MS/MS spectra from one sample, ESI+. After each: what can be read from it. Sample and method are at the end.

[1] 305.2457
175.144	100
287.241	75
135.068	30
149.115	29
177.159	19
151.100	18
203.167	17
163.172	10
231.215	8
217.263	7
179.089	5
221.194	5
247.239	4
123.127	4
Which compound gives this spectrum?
Ion formula probably C20H33O2+. Much of the strong signal is not assigned to this ion. Retention 25.1 min.

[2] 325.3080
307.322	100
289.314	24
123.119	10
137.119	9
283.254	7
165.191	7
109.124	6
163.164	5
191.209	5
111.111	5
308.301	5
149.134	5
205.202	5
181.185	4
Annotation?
The ion is C21H41O2+. This scan alone may not settle the call. Much of the strong signal is not assigned to this ion. Retention 25.2 min.

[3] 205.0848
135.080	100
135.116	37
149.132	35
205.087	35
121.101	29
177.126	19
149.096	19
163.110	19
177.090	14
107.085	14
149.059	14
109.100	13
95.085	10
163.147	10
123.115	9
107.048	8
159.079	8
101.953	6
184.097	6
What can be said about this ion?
Ion formula probably C12H13O3+. Retention 25.2 min.
Peak assignments: 205.087 C12H13O3+ precursor; 177.090 C11H13O2+ (loss of CO); 159.079 C11H11O+ (loss of CH2O2); 149.096 C10H13O+ (loss of C2O2); 149.059 C9H9O2+ (loss of C3H4O); 135.080 C9H11O+ (loss of C3H2O2); 121.101 C9H13+ (loss of C3O3); 107.085 C8H11+ (loss of C4H2O3); 107.048 C7H7O+ (loss of C5H6O2)

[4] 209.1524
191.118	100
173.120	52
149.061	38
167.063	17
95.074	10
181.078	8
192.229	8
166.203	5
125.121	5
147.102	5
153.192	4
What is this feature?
The ion is C13H21O2+. This scan alone may not settle the call. Much of the strong signal is not assigned to this ion. Retention 25.3 min.

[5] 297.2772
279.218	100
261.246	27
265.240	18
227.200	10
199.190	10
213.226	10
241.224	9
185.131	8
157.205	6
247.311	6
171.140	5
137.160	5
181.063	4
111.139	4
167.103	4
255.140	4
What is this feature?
The ion is C19H37O2+. This scan alone may not settle the call. Much of the strong signal is not assigned to this ion. Retention 25.4 min.

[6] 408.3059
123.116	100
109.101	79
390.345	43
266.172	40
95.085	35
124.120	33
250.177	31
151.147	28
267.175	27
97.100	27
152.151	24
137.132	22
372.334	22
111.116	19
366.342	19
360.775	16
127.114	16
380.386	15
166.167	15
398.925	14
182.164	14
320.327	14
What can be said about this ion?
By mass alone: 151.147 C11H19+, 137.132 C10H17+, 123.116 C9H15+, 111.116 C8H15+, 109.101 C8H13+, 97.100 C7H13+, 95.085 C7H11+. No formula scored well. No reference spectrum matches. Retention 25.4 min.

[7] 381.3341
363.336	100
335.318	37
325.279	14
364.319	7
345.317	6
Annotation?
The ion is C24H45O3+. This scan alone may not settle the call. Much of the strong signal is not assigned to this ion. Retention 25.5 min.

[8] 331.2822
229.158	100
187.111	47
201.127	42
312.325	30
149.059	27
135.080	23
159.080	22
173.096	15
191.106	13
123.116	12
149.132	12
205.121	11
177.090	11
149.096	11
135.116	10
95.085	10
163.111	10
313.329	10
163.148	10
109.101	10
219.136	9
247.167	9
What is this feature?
Ion C19H39O4+, likely [M+H]+ of C19H38O4; structure open. Retention 25.6 min.

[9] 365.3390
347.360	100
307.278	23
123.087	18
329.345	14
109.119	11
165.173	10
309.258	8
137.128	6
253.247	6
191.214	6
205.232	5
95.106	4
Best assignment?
The ion is C24H45O2+. This scan alone may not settle the call. Much of the strong signal is not assigned to this ion. Retention 25.8 min.

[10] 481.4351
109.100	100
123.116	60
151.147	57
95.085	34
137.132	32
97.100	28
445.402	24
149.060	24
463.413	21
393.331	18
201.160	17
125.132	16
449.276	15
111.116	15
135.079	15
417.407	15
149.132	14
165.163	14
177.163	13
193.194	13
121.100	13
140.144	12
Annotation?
By mass alone: 165.163 C12H21+, 151.147 C11H19+, 149.132 C11H17+, 140.144 C9H18N+, 137.132 C10H17+, 125.132 C9H17+, 123.116 C9H15+, 121.100 C9H13+, 111.116 C8H15+, 109.100 C8H13+, 97.100 C7H13+, 95.085 C7H11+. Candidate ion formulas, none certain: C29H57N2O3+ 0.27. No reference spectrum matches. Retention 25.8 min.

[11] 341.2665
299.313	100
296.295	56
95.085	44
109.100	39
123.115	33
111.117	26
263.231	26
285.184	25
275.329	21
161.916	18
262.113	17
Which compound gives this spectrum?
Ion formula probably C20H37O4+. Retention 25.9 min.

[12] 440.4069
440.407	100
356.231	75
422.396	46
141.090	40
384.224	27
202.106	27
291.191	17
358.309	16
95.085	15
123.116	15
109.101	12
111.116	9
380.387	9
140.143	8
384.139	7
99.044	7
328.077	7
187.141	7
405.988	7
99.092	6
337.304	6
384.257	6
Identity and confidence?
Ion formula probably C27H54NO3+. Retention 26.0 min.

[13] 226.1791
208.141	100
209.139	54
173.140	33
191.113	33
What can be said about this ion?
Ion formula probably C13H24NO2+. This scan alone may not settle the call. Much of the strong signal is not assigned to this ion. Retention 26.1 min.

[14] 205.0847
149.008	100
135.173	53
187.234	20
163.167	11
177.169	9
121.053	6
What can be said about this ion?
Ion formula probably C12H13O3+. This scan alone may not settle the call. Much of the strong signal is not assigned to this ion. Retention 26.2 min.

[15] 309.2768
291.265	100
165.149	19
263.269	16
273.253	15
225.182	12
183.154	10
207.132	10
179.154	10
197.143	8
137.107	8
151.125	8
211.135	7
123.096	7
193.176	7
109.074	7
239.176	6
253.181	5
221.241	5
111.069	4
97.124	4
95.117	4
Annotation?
Ion formula probably C20H37O2+. Retention 26.2 min.

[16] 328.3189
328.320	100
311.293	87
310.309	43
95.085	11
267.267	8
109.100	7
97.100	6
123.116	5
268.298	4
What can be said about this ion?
Likely NAE 18:0, CCCCCCCCCCCCCCCCCC(=O)NCCO or a close isomer (C20H41NO2, [M+H]+). Likely class: Organonitrogen compounds. Retention 26.3 min.
Ranked candidates for C20H41NO2 [M+H]+: NAE 18:0, CCCCCCCCCCCCCCCCCC(=O)NCCO 0.70; other 0.30
Peak assignments: 328.320 C20H42NO2+ precursor; 311.293 C20H39O2+ (loss of NH3); 310.309 C20H40NO+ (loss of H2O); 268.298 C18H38N+ (loss of C2H4O2); 267.267 C18H35O+ (loss of C2H7NO); 123.116 C9H15+; 109.100 C8H13+; 97.100 C7H13+; 95.085 C7H11+

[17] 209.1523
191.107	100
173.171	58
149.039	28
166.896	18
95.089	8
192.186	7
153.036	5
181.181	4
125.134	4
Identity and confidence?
The ion is C13H21O2+. This scan alone may not settle the call. Much of the strong signal is not assigned to this ion. Retention 26.4 min.

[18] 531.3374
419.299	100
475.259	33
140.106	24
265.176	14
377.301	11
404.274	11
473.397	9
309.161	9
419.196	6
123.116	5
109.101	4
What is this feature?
By mass alone: 140.106 C8H14NO+, 123.116 C9H15+. No formula scored well. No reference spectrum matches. Retention 26.4 min.

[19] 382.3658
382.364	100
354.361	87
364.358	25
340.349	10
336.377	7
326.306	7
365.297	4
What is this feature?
Ion formula probably C24H48NO2+. This scan alone may not settle the call. Retention 26.7 min.

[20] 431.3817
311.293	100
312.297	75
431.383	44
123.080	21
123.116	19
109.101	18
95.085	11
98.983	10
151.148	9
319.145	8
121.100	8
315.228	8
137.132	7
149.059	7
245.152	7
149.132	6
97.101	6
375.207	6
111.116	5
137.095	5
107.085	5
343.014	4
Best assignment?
By mass alone: 151.148 C11H19+, 149.132 C11H17+, 137.132 C10H17+, 123.116 C9H15+, 123.080 C8H11O+, 121.100 C9H13+, 111.116 C8H15+, 109.101 C8H13+, 97.101 C7H13+, 95.085 C7H11+. No formula scored well. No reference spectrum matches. Retention 26.7 min.

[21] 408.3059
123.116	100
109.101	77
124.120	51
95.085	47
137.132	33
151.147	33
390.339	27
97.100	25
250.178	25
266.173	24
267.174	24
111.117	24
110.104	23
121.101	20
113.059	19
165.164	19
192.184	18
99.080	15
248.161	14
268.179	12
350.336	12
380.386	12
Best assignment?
Ion formula probably C22H43NNaO4+. Another ion of the same compound would help confirm this. Retention 26.7 min.
Peak assignments: 266.173 C13H25NNaO3+; 250.178 C13H25NNaO2+; 248.161 C13H23NNaO2+; 165.164 C12H21+; 151.147 C11H19+; 137.132 C10H17+; 123.116 C9H15+; 121.101 C9H13+; 113.059 C6H9O2+; 111.117 C8H15+; 109.101 C8H13+; 99.080 C6H11O+; 97.100 C7H13+; 95.085 C7H11+

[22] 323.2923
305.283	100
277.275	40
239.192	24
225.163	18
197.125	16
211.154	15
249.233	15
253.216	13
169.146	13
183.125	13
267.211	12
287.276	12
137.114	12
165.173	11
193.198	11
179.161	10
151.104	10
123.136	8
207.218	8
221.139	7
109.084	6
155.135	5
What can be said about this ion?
The ion is C21H39O2+. Much of the strong signal is not assigned to this ion. Retention 26.8 min.

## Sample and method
Organism: Homo sapiens
MS platform: LTQ Orbitrap Velos
Treatment: icMERS-CoV infection
Method: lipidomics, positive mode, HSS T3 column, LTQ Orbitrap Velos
Time: 48 h
Material: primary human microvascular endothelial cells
Extract: MPLEx chloroform phase (lipids)
Dataset: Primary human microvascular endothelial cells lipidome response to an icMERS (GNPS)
Tags: omics, lipidomics, MERS-CoV
Repository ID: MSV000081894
